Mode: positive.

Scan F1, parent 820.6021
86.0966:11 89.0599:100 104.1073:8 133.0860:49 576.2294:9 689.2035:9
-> Best ion formula, uncertain: C40H86NO15+. Estimated probability 0.65. Eluted at 6.8 min.
Peaks:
- 89.0599 C4H9O2+
- 133.0860 C6H13O3+
Candidates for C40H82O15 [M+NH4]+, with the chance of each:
- CCCCCCCCCCCCOCCOCCOCCOCCOCCOCCOCCOCCOCCOCCOCCOCCOCCOCCO, p=0.36
- something else, p=0.64

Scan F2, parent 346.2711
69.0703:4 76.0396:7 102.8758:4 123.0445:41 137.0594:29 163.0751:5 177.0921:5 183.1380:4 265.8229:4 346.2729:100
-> A weak lead: NAE 18:2, C20H37NO2, [M+Na]+. This ion alone may not settle the call. Estimated probability 0.53. Eluted at 6.8 min.
Peaks:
- 69.0703 C5H9+
- 76.0396 C2H6NO2+
- 123.0445 C7H7O2+
- 137.0594 C8H9O2+
- 183.1380 C11H19O2+
- 346.2729 C20H37NNaO2+ precursor

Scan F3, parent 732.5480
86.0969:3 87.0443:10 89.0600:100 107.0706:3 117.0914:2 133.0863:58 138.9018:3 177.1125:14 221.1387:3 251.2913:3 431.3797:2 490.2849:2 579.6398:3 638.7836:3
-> Tentatively CCCCCCCCCCCCOCCOCCOCCOCCOCCOCCOCCOCCOCCOCCOCCOCCO or a related isomer (C36H74O13, [M+NH4]+). Estimated probability 0.58. Eluted at 6.8 min.
Peaks:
- 87.0443 C4H7O2+
- 89.0600 C4H9O2+
- 133.0863 C6H13O3+
- 177.1125 C8H17O4+
Candidates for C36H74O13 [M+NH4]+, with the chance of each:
- CCCCCCCCCCCCOCCOCCOCCOCCOCCOCCOCCOCCOCCOCCOCCOCCO, p=0.58
- CCCCCCCCCCCCC(O)COCCOCCOCCOCCOCCOCCOCCOCCOCCOCCOCCO, p=0.03
- something else, p=0.39

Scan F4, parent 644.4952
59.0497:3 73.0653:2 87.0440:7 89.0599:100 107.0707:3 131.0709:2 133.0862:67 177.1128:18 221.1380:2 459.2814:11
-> Ion C32H70NO11+, likely [M+NH4]+ of C32H66O11; structure open. Class: Organooxygen compounds. Estimated probability 0.90. Eluted at 6.9 min.
Peaks:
- 87.0440 C4H7O2+
- 89.0599 C4H9O2+
- 133.0862 C6H13O3+
- 177.1128 C8H17O4+
- 459.2814 C20H43O11+
Candidates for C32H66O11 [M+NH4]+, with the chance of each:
- CCCCCCCCCCCCOCCOCCOCCOCCOCCOCCOCCOCCOCCOCCO, p=0.37
- CC(C)CC(C)CC(CC(C)C)OCCOCCOCCOCCOCCOCCOCCOCCOCCOCCO, p=0.06
- CCCCCCCCCCC(C)OCCOCCOCCOCCOCCOCCOCCOCCOCCOCCO (in silico), p=0.04
- something else, p=0.53

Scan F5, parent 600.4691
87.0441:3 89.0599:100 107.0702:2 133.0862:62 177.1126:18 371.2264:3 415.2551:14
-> Likely Polidocanol, CCCCCCCCCCCCOCCOCCOCCOCCOCCOCCOCCOCCOCCO or a close isomer (C30H62O10, [M+NH4]+). Estimated probability 0.86. Eluted at 6.9 min.
Peaks:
- 89.0599 C4H9O2+
- 133.0862 C6H13O3+
- 177.1126 C8H17O4+
- 415.2551 C18H39O10+
Candidates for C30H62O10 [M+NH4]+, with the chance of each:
- Polidocanol, CCCCCCCCCCCCOCCOCCOCCOCCOCCOCCOCCOCCOCCO, p=0.86
- something else, p=0.14

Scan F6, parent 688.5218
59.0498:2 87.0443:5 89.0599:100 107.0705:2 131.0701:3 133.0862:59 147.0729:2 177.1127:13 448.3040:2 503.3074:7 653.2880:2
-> Ion C34H74NO12+, likely [M+NH4]+ of C34H70O12; structure open. Class: Organooxygen compounds. Estimated probability 0.88. Eluted at 6.9 min.
Peaks:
- 87.0443 C4H7O2+
- 89.0599 C4H9O2+
- 133.0862 C6H13O3+
- 177.1127 C8H17O4+
- 503.3074 C22H47O12+
Candidates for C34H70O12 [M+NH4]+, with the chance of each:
- CCCCCCCCCCCCOCCOCCOCCOCCOCCOCCOCCOCCOCCOCCOCCO, p=0.36
- CCCCCCCCCCC(C)OCCOCCOCCOCCOCCOCCOCCOCCOCCOCCOCCO (in silico), p=0.04
- something else, p=0.60

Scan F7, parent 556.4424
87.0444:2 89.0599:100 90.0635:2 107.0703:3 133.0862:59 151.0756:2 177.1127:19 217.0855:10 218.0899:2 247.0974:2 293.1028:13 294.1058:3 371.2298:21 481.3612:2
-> Tentatively Octaethylene glycol monododecyl ether, CCCCCCCCCCCCOCCOCCOCCOCCOCCOCCOCCOCCO or a related isomer (C28H58O9, [M+NH4]+). Class: Organooxygen compounds. Estimated probability 0.70. Eluted at 6.9 min.
Peaks:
- 89.0599 C4H9O2+
- 133.0862 C6H13O3+
- 177.1127 C8H17O4+
- 371.2298 C16H35O9+
Candidates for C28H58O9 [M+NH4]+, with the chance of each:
- Octaethylene glycol monododecyl ether, CCCCCCCCCCCCOCCOCCOCCOCCOCCOCCOCCOCCO, p=0.70
- something else, p=0.30

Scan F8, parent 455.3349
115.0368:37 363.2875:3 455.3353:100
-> Ion C24H48NaO6+, likely [M+Na]+ of C24H48O6; structure open. Estimated probability 1.00. Eluted at 6.9 min.
Peaks:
- 115.0368 C3H8NaO3+
- 363.2875 C21H40NaO3+ loss of C3H8O3
- 455.3353 C24H48NaO6+ precursor

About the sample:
Sample origin: Mus musculus
Mass spectrometer: Q Exactive
Preparation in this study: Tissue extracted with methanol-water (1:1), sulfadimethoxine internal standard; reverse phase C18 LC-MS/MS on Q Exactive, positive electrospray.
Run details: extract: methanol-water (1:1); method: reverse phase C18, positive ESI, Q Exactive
Project: ABX 3D Mouse Plates 1-16
Tags: 3DMouse
Repository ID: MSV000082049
